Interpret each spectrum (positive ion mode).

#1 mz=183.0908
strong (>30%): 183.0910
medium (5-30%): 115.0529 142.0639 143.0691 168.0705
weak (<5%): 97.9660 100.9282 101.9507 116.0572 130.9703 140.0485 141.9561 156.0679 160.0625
Tentative composition C12H11N2+. Elutes at 204 s.

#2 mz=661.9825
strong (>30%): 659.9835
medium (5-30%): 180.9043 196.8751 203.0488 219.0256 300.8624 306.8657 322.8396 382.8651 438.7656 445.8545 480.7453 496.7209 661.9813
Reads as inorganic or metal-containing ion. Confidence 0.65. Elutes at 17 s.

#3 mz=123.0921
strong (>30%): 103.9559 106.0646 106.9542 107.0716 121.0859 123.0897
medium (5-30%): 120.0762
Tentative composition C7H11N2+. This scan alone may not settle the call. Elutes at 862 s.

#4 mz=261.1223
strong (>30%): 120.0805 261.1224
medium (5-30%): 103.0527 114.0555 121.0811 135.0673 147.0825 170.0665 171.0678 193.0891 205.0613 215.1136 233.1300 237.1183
Tentative composition C14H17N2O3+. Elutes at 183 s.

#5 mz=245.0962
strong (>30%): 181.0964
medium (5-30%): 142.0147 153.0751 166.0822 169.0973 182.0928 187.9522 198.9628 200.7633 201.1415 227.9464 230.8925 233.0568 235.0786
Tentative composition C10H17N2O3S+. This scan alone may not settle the call. Elutes at 44 s.

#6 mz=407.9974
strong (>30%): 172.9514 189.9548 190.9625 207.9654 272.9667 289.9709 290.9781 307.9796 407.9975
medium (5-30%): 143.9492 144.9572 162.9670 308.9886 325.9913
Reads as inorganic or metal-containing ion. Confidence 0.80. Elutes at 28 s.

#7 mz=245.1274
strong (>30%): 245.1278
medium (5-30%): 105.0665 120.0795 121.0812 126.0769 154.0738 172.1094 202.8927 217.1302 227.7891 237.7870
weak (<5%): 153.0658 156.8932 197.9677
Tentative composition C14H17N2O2+. Elutes at 216 s.

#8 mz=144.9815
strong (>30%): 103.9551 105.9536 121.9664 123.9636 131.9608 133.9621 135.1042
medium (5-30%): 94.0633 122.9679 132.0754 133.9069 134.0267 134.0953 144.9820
Reads as inorganic or metal-containing ion. Confidence 0.80. Elutes at 821 s.

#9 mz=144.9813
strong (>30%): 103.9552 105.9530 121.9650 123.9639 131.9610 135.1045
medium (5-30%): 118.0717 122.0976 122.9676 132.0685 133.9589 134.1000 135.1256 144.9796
Reads as inorganic or metal-containing ion. Confidence 0.80. Elutes at 855 s.

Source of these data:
Organism or sample type: Actinomyces naeslundii
Acquired on: maXis
Run details: medium: SHI medium; time: 24 h; material: bacterial culture extract
Study: Actinomyces naeslundi oral isolate
